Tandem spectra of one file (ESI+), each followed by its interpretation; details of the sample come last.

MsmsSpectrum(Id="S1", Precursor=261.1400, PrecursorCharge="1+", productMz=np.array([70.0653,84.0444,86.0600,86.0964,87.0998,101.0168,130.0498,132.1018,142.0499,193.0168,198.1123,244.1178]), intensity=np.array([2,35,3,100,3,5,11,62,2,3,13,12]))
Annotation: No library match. No formula scored well. Fragments with one fitting formula: 132.1018 C6H14NO2+. Retention time: 0.9 min.

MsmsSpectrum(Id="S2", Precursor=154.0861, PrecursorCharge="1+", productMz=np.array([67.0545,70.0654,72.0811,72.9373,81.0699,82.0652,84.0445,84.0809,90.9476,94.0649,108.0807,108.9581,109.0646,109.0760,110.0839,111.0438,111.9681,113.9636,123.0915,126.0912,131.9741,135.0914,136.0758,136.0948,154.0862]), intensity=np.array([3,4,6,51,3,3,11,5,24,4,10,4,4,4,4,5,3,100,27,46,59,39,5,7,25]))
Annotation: Best ion formula, uncertain: C8H12NO2+. Some main peaks are unassigned, so the spectrum may be mixed. Retention time: 1.1 min.

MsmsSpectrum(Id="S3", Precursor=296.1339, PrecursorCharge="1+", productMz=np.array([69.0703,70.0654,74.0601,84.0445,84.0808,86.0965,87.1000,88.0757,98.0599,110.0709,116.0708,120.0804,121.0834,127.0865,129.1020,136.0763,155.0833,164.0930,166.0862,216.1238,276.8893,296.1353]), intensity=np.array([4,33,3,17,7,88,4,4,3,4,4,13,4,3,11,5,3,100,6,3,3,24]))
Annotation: Tentatively n6-ethyladenosine, CCNc1ncnc2c1ncn2C1OC(CO)C(O)C1O or a related isomer (C12H17N5O4, [M+H]+). (p = 0.60). Retention time: 0.9 min.
Peaks:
- 70.0654: C4H8N+
- 84.0445: C4H6NO+
- 84.0808: C5H10N+
- 86.0965: C5H12N+
- 88.0757: C4H10NO+
- 110.0709: C5H8N3+
- 116.0708: C5H10NO2+
- 120.0804: C8H10N+
- 129.1020: C6H13N2O+
- 136.0763: C8H10NO+
- 164.0930: C7H10N5+
- 166.0862: C9H12NO2+
- 296.1353: C12H18N5O4+ (precursor)
Ranked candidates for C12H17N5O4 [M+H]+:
- N6,N6-Dimethyladenosine, CN(C)c1ncnc2c1ncn2C1OC(CO)C(O)C1O, p=0.21
- n6-ethyladenosine, CCNc1ncnc2c1ncn2C1OC(CO)C(O)C1O, p=0.04
- something else, p=0.75

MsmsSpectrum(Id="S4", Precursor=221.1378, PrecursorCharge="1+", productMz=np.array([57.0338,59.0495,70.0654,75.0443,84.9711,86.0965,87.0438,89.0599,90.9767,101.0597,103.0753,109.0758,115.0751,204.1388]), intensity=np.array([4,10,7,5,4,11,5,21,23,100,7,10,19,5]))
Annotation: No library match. No formula scored well. Fragments with one fitting formula: 109.0758 C6H9N2+, 103.0753 C5H11O2+, 101.0597 C5H9O2+, 89.0599 C4H9O2+, 87.0438 C4H7O2+, 86.0965 C5H12N+, 75.0443 C3H7O2+, 70.0654 C4H8N+, 59.0495 C3H7O+. Retention time: 1.4 min.

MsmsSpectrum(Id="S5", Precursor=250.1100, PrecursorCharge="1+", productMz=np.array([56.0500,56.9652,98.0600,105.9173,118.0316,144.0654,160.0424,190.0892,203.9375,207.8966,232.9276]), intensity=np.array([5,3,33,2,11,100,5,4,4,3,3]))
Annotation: Ion C10H20NO4S+, likely [M+H]+ of C10H19NO4S; structure open. Class: Carboxylic acids and derivatives. (p = 0.76). Retention time: 1.6 min.
Peaks:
- 56.0500: C3H6N+
- 98.0600: C5H8NO+
- 118.0316: C4H8NOS+
- 144.0654: C6H10NO3+
- 160.0424: C6H10NO2S+ (C4H10O2 lost)
- 190.0892: C8H16NO2S+ (C2H4O2 lost)

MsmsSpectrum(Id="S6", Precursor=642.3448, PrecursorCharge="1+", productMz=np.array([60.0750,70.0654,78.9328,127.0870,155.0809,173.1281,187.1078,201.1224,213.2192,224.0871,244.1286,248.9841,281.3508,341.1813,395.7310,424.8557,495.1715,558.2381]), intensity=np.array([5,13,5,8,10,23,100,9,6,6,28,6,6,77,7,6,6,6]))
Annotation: Ion C28H48N7O10+, likely [M+H]+ of C28H47N7O10; structure open. Class: Polypeptides. (p = 0.87). Retention time: 1.2 min.
Peaks:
- 70.0654: C4H8N+
- 127.0870: C6H11N2O+
- 155.0809: C7H11N2O2+
- 173.1281: C8H17N2O2+
- 187.1078: C8H15N2O3+
- 201.1224: C9H17N2O3+
- 224.0871: C6H14N3O6+
- 244.1286: C10H18N3O4+
Ranked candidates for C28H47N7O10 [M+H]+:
- CC(NC(=O)C1CCCN1C(=O)CNC(=O)C1CCCN1C(=O)C(NC(=O)C(NC(=O)C(N)C(C)O)C(C)C)C(C)O)C(=O)O (in silico), p=0.14
- something else, p=0.86

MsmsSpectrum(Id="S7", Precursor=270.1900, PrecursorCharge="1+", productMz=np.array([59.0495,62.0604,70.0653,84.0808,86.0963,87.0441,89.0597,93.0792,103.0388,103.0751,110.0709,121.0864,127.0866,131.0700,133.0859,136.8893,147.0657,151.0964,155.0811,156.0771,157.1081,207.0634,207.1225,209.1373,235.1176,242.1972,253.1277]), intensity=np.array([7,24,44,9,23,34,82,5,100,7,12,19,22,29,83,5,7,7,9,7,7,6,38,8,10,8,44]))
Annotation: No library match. No formula scored well. Fragments with one fitting formula: 121.0864 C5H13O3+, 86.0963 C5H12N+, 84.0808 C5H10N+, 70.0653 C4H8N+, 62.0604 C2H8NO+, 59.0495 C3H7O+. Retention time: 0.9 min.

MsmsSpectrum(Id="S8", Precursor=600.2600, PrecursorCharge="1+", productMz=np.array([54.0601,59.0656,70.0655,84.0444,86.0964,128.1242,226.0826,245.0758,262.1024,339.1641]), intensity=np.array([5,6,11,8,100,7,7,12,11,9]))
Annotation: Ion C24H38N7O11+, likely [M+H]+ of C24H37N7O11; structure open. This scan alone may not settle the call. (p = 0.86). Retention time: 1.5 min.
Peaks:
- 70.0655: C4H8N+
- 84.0444: C4H6NO+
- 86.0964: C5H12N+
- 245.0758: C9H13N2O6+
- 262.1024: C9H16N3O6+
- 339.1641: C14H27O9+

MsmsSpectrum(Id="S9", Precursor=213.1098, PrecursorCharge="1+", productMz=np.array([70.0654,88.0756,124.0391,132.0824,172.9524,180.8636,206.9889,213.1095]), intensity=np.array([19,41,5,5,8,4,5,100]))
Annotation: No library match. No formula scored well. Fragments with one fitting formula: 88.0756 C4H10NO+, 70.0654 C4H8N+. Retention time: 1.5 min.

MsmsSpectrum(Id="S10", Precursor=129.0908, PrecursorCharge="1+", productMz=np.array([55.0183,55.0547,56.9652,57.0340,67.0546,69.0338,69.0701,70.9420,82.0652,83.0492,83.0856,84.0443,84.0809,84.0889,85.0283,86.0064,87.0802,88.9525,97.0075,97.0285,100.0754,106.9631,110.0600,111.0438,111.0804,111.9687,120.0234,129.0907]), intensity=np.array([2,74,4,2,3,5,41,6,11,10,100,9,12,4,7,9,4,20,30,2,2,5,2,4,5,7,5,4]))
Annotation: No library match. No formula scored well. Precursor loses CH2O2 to 83.0856, C2H6O to 83.0492, C2H4O2 to 69.0701. Fragments with one fitting formula: 111.0804 C7H11O+, 85.0283 C4H5O2+, 84.0809 C5H10N+, 84.0443 C4H6NO+, 83.0856 C6H11+, 83.0492 C5H7O+, 82.0652 C5H8N+, 69.0701 C5H9+, 55.0547 C4H7+. Retention time: 1.8 min.

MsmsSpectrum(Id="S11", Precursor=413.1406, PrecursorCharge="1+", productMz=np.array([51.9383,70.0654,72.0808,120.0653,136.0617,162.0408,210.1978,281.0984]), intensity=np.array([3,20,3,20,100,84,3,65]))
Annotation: [M+H]+ of C15H20N6O8, probably N6-Threonylcarbamoyladenosine, CC(O)C(NC(=O)Nc1ncnc2c1ncn2C1OC(CO)C(O)C1O)C(=O)O. Class: Purine nucleosides. (p = 0.76). Retention time: 1.9 min.
Peaks:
- 70.0654: C4H8N+
- 120.0653: C4H10NO3+
- 136.0617: C5H6N5+ protonated adenine
- 162.0408: C6H4N5O+
- 281.0984: C10H13N6O4+
Ranked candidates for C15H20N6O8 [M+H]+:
- N6-Threonylcarbamoyladenosine, CC(O)C(NC(=O)Nc1ncnc2c1ncn2C1OC(CO)C(O)C1O)C(=O)O, p=0.76
- something else, p=0.24

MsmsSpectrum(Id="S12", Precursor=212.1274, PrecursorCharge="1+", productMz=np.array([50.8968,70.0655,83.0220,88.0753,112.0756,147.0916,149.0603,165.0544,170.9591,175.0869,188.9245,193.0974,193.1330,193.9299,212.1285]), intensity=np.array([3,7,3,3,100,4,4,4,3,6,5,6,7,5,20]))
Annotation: Best ion formula, uncertain: C11H18NO3+. This ion alone may not settle the call. (p = 0.60). Retention time: 1.3 min.
Peaks:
- 70.0655: C4H8N+
- 112.0756: C6H10NO+
- 212.1285: C11H18NO3+ (precursor)

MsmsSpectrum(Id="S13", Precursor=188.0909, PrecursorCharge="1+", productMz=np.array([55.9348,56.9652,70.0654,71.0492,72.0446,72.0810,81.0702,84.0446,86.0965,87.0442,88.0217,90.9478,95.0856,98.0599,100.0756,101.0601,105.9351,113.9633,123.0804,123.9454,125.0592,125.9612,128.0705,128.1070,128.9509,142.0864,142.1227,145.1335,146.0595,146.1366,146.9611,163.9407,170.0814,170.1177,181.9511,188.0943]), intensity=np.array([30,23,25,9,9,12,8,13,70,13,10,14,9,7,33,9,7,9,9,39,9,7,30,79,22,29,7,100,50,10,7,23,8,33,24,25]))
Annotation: Composition C8H14NO4+; not identified further. This scan alone may not settle the call. Retention time: 0.8 min.

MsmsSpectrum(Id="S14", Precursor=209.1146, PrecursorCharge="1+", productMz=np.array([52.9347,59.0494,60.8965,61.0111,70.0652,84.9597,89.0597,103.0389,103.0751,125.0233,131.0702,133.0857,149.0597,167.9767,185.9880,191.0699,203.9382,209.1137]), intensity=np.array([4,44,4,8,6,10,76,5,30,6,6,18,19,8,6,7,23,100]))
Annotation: Best ion formula, uncertain: C10H18NaO3+. The call may need more than this one scan. (p = 0.72). Retention time: 1.2 min.
Peaks:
- 59.0494: C3H7O+
- 89.0597: C4H9O2+
- 103.0389: C4H7O3+
- 103.0751: C5H11O2+
- 131.0702: C6H11O3+ (C4H7Na lost)
- 133.0857: C6H13O3+ (C4H5Na lost)
- 209.1137: C10H18NaO3+ (precursor)

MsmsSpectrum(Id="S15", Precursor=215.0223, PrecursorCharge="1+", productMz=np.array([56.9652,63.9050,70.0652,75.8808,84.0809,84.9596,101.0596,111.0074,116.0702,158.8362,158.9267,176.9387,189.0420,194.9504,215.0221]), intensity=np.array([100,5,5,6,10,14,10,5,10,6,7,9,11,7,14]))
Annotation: Reads as inorganic or metal-containing ion. (p = 0.80). Retention time: 1.6 min.

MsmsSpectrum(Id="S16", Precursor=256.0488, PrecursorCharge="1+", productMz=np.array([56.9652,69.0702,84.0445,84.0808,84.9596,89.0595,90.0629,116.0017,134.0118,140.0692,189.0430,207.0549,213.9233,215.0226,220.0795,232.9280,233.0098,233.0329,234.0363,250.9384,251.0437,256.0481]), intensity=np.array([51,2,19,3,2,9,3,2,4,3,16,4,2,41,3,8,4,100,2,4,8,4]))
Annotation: Likely calcium adduct ion: CaC9H14NO5+. (p = 0.63). Retention time: 1.5 min.

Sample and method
Organism: Homo sapiens
Acquired on: Q Exactive
Preparation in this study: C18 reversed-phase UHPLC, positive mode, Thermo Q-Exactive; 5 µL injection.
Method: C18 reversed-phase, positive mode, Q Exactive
Time: waking
Project: SEED - - part 1 Jan 2018
Accession: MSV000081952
